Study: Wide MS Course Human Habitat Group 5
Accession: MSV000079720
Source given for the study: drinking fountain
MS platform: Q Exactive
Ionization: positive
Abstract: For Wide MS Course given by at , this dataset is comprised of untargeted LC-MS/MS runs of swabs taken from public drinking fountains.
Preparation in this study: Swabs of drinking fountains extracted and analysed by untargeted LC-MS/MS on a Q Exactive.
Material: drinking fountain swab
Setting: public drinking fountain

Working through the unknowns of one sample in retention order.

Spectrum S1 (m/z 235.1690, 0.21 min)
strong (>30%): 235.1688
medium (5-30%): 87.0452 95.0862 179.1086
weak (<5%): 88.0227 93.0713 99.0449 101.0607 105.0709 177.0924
Best ion formula, uncertain: C15H23O2+.

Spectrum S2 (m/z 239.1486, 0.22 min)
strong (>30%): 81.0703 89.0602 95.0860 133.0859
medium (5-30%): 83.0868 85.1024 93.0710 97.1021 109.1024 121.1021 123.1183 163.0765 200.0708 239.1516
Likely pentaethylene glycol, OCCOCCOCCOCCOCCO (C10H22O6, [M+H]+). Class: Organooxygen compounds.
Chance of each structure for C10H22O6 [M+H]+: pentaethylene glycol, OCCOCCOCCOCCOCCO: 75% | none of these: 25%
Peak formulas, by exact mass: 239.1516 = C10H23O6+ precursor | 133.0859 = C6H13O3+ (*CCOCCOCCO) | 121.1021 = C9H13+ loss of CH10O6 | 97.1021 = C7H13+ loss of C3H10O6 | 95.0860 = C7H11+ loss of C3H12O6 | 89.0602 = C4H9O2+ (*CCOCCO) | 81.0703 = C6H9+ loss of C4H14O6

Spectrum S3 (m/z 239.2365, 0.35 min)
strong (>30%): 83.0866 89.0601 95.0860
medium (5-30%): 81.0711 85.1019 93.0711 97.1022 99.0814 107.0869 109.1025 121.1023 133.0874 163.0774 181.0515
Best ion formula, uncertain: C16H31O+. This scan alone may not settle the call.

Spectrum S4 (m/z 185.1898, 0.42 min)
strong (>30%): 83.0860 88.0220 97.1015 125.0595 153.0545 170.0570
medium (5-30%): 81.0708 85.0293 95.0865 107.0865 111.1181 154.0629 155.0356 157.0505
Ion C12H25O+, likely [M+H]+ of C12H24O; structure open. Some main peaks are unassigned, so the spectrum may be mixed.

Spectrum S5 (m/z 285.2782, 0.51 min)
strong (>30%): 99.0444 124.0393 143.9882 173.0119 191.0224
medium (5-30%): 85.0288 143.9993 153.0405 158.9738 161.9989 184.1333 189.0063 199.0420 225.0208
Small ions: 85.0288 C4H5O2+.

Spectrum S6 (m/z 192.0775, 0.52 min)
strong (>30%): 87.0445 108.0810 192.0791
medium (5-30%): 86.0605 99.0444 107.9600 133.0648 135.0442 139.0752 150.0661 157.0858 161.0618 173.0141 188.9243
Precursor loses C2H2O to 150.0661. Small ions: 157.0858 C8H13O3+, 108.0810 C7H10N+, 99.0444 C5H7O2+, 87.0445 C4H7O2+, 86.0605 C4H8NO+.

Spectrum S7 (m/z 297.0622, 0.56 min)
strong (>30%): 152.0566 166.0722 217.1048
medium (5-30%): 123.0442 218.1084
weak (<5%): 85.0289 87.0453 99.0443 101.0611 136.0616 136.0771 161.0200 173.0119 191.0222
Precursor loses SO3 to 217.1048. Small ions: 166.0722 C6H8N5O+, 123.0442 C7H7O2+.

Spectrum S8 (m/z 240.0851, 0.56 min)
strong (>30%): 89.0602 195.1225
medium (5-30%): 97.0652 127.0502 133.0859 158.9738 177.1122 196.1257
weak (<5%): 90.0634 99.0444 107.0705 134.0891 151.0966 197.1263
Small ions: 133.0859 C6H13O3+, 97.0652 C6H9O+, 89.0602 C4H9O2+.

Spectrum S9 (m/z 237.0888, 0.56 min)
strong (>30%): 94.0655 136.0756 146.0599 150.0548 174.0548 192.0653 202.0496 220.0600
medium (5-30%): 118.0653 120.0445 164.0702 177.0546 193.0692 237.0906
Reads as calcium adduct ion (CaC7H19NO5+).

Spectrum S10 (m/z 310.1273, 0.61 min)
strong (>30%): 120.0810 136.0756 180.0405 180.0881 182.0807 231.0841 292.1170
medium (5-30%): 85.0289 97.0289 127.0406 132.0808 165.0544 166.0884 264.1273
Best ion formula, uncertain: C15H20NO6+. This scan alone may not settle the call.

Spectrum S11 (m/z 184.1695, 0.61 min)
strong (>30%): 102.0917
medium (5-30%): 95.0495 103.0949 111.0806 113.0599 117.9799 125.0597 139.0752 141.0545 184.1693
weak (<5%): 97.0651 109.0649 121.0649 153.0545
Ion C11H22NO+, likely [M+H]+ of C11H21NO; structure open.
Peak formulas, by exact mass: 184.1693 = C11H22NO+ precursor | 111.0806 = C7H11O+ loss of C4H11N | 102.0917 = C5H12NO+ loss of C6H10 | 97.0651 = C6H9O+ loss of C5H13N | 95.0495 = C6H7O+ loss of C5H15N

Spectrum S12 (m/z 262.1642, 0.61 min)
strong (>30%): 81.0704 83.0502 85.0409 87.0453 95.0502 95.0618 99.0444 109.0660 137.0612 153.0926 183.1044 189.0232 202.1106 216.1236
Best ion formula, uncertain: C12H24NO5+. This scan alone may not settle the call.

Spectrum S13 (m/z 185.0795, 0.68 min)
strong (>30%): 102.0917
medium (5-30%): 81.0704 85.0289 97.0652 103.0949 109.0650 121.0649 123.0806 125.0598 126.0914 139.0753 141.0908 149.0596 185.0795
Ion C9H13O4+, likely [M+H]+ of C9H12O4; structure open.
Chance of each structure for C9H12O4 [M+H]+: Vanylglycol, COc1cc(C(O)CO)ccc1O: 15% | none of these: 85%
Peak formulas, by exact mass: 185.0795 = C9H13O4+ precursor | 149.0596 = C9H9O2+ loss of 2 H2O | 141.0908 = C8H13O2+ loss of CO2 | 139.0753 = C8H11O2+ loss of CH2O2 | 125.0598 = C7H9O2+ loss of C2H4O2 | 121.0649 = C8H9O+ loss of CH2O2 + H2O | 109.0650 = C7H9O+ loss of C2H4O3 | 97.0652 = C6H9O+ loss of C3H4O3 | 85.0289 = C4H5O2+ loss of C5H8O2 | 81.0704 = C6H9+ loss of C3H4O4

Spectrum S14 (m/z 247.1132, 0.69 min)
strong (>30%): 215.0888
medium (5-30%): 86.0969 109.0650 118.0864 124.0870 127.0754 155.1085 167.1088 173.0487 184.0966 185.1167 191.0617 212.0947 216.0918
Small ions: 118.0864 C5H12NO2+, 109.0650 C7H9O+, 86.0969 C5H12N+.

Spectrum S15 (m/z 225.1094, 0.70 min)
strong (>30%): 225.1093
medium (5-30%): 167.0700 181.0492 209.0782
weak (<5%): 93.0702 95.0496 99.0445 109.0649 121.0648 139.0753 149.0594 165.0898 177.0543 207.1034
Ion C10H18NaO4+, likely [M+Na]+ of C10H18O4; structure open.
